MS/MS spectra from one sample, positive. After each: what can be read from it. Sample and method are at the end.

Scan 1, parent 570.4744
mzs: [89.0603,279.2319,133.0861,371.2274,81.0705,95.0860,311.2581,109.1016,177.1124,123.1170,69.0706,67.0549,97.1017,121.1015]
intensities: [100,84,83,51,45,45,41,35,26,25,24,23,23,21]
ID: By mass alone: 123.1170 C9H15+, 121.1015 C9H13+, 109.1016 C8H13+, 97.1017 C7H13+, 95.0860 C7H11+, 89.0603 C4H9O2+, 81.0705 C6H9+, 69.0706 C5H9+, 67.0549 C5H7+. Possible markers: 89.0603 (polyethylene glycol unit). Formula: undetermined. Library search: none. tR 14.2 min.

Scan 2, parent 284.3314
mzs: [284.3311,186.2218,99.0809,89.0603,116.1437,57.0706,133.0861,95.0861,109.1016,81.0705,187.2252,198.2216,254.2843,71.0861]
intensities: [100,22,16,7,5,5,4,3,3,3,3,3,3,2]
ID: Best ion formula, uncertain: C19H42N+. tR 14.2 min.

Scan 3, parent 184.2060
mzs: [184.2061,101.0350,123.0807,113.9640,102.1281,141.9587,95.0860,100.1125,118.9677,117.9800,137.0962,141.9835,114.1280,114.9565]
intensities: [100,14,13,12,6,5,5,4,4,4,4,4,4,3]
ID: Best ion formula, uncertain: C12H26N+. tR 14.2 min.

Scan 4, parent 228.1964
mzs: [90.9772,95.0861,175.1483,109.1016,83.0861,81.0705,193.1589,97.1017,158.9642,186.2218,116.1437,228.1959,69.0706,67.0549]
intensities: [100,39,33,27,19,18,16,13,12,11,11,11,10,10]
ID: The ion is C13H26NO2+. Confidence 0.99. tR 14.2 min.
Peak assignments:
  228.1959 precursor
  193.1589 C13H21O+ loss of H2O + NH3
  175.1483 C13H19+ loss of 2 H2O + NH3
  116.1437 C7H18N+ loss of C6H8O2
  109.1016 C8H13+ loss of C5H13NO2
  97.1017 C7H13+ loss of C6H13NO2
  95.0861 C7H11+ loss of C6H15NO2
  83.0861 C6H11+ loss of C7H15NO2
  81.0705 C6H9+ loss of C7H17NO2
  69.0706 C5H9+ loss of C8H17NO2
  67.0549 C5H7+ loss of C8H19NO2

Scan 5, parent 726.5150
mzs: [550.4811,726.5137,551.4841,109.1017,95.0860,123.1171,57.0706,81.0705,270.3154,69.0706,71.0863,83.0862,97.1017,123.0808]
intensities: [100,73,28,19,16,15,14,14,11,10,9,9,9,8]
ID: Likely formula C38H73NO10 ([M+Na]+, ion C38H73NNaO10+). A better scan would help confirm this. Confidence 0.74. tR 14.2 min.
Peak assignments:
  726.5137 precursor
  550.4811 C32H65NNaO4+ loss of C6H8O6
  270.3154 C18H40N+
  123.1171 C9H15+
  123.0808 C8H11O+
  109.1017 C8H13+
  97.1017 C7H13+
  95.0860 C7H11+
  83.0862 C6H11+
  81.0705 C6H9+
  71.0863 C5H11+
  69.0706 C5H9+
  57.0706 C4H9+
Possible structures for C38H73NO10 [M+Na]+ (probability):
  Alpha-Galactouronosylceramide II, CCCCCCCCCCCCCCCC(O)C(COC1OC(C(=O)O)C(O)C(O)C1O)NC(=O)C(O)CCCCCCCCCCCC: 24%
  CCCCCCCCCCCCCCC(O)C(O)C(COC1OC(C(=O)O)C(O)C(O)C1O)NC(=O)CCCCCCCCCCCCC (in silico): 5%
  other: 71%

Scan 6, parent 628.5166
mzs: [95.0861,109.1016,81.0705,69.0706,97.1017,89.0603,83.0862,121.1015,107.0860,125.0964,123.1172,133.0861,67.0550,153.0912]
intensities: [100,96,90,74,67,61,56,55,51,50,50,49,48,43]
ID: By mass alone: 123.1172 C9H15+, 121.1015 C9H13+, 109.1016 C8H13+, 107.0860 C8H11+, 97.1017 C7H13+, 95.0861 C7H11+, 89.0603 C4H9O2+, 83.0862 C6H11+, 81.0705 C6H9+, 69.0706 C5H9+, 67.0550 C5H7+. Possible markers: 89.0603 (polyethylene glycol unit). Formula: undetermined. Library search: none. tR 14.2 min.

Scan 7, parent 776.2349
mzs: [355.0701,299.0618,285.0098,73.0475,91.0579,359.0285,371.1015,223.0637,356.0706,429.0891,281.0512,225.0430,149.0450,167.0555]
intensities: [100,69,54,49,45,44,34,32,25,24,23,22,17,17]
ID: Formula: undetermined. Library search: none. tR 14.2 min.

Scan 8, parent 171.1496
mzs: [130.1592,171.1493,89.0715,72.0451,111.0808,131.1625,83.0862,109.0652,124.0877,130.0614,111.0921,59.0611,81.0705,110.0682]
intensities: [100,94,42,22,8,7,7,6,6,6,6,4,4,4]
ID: Likely formula C9H18N2O ([M+H]+, ion C9H19N2O+). tR 14.3 min.

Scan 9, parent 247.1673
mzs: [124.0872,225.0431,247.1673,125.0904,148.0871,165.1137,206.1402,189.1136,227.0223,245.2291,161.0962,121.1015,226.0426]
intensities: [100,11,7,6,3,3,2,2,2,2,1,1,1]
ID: Best ion formula, uncertain: C12H19N6+. The call may need more than this one scan. Confidence 0.67. tR 14.3 min.
Peak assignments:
  247.1673 precursor
  124.0872 C6H10N3+ loss of C6H9N3

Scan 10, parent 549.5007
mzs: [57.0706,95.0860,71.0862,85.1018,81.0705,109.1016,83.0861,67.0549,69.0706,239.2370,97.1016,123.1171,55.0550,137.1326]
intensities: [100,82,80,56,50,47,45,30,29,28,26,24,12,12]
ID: By mass alone: 137.1326 C10H17+, 123.1171 C9H15+, 109.1016 C8H13+, 97.1016 C7H13+, 95.0860 C7H11+, 85.1018 C6H13+, 83.0861 C6H11+, 81.0705 C6H9+, 71.0862 C5H11+, 69.0706 C5H9+, 67.0549 C5H7+, 57.0706 C4H9+, 55.0550 C4H7+. Formula: undetermined. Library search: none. tR 14.3 min.

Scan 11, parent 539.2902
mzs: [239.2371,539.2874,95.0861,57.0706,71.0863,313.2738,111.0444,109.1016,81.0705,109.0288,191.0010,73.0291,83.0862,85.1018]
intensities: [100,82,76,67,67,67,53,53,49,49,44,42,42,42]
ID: Best ion formula, uncertain: C25H47O10S+. Confidence 0.51. tR 14.3 min.
Peak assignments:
  539.2874 precursor
  313.2738 C19H37O3+
  239.2371 C16H31O+
  191.0010 C6H7O5S+
  111.0444 C6H7O2+
  109.1016 C8H13+
  109.0288 C6H5O2+
  95.0861 C7H11+
  85.1018 C6H13+
  83.0862 C6H11+
  81.0705 C6H9+
  73.0291 C3H5O2+
  71.0863 C5H11+
  57.0706 C4H9+

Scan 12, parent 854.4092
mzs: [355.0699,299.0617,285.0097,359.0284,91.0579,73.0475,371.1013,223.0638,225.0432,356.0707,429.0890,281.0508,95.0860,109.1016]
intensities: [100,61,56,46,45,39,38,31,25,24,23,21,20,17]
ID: By mass alone: 109.1016 C8H13+, 95.0860 C7H11+. Formula: undetermined. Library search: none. tR 14.3 min.

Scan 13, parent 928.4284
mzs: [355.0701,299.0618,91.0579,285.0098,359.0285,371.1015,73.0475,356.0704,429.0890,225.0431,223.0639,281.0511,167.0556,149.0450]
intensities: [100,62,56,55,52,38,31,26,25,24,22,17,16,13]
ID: Formula: undetermined. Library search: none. tR 14.3 min.

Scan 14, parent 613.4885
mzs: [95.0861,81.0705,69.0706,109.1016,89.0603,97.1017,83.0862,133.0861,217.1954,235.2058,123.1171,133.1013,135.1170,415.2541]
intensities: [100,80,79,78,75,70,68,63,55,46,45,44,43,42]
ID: By mass alone: 135.1170 C10H15+, 133.1013 C10H13+, 123.1171 C9H15+, 109.1016 C8H13+, 97.1017 C7H13+, 95.0861 C7H11+, 89.0603 C4H9O2+, 83.0862 C6H11+, 81.0705 C6H9+, 69.0706 C5H9+. Possible markers: 89.0603 (polyethylene glycol unit). Formula: undetermined. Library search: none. tR 14.3 min.

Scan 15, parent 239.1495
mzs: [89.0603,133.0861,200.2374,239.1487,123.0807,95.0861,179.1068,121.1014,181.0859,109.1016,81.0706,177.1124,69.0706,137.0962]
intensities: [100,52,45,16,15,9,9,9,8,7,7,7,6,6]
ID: [M+H]+ of C10H22O6; probably pentaethylene glycol, OCCOCCOCCOCCOCCO or a near isomer. Confidence 0.74. tR 14.4 min.
Peak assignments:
  239.1487 precursor
  177.1124 C8H17O4+ loss of C2H6O2
  137.0962 C9H13O+ loss of CH10O5
  133.0861 C6H13O3+ loss of C4H10O3
  123.0807 C8H11O+ loss of C2H12O5
  121.1014 C9H13+ loss of CH10O6
  109.1016 C8H13+ loss of C2H10O6
  95.0861 C7H11+ loss of C3H12O6
  89.0603 C4H9O2+ loss of C6H14O4
  81.0706 C6H9+ loss of C4H14O6
  69.0706 C5H9+ loss of C5H14O6
Possible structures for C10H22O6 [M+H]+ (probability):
  pentaethylene glycol, OCCOCCOCCOCCOCCO: 29%
  other: 71%

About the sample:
Listed for the study as a whole: Synechococcus, environmental samples
Instrument: Q Exactive HF-X
Preparation in this study: Solid-phase extracted (PPL) marine DOM samples; LC-MS/MS on Q Exactive HF-X, positive ionisation, MS2 acquisition.
Method: positive mode, MS2, Q Exactive HF-X
Project: DOM Interlab-LCMS 2021 - lab 18
Repository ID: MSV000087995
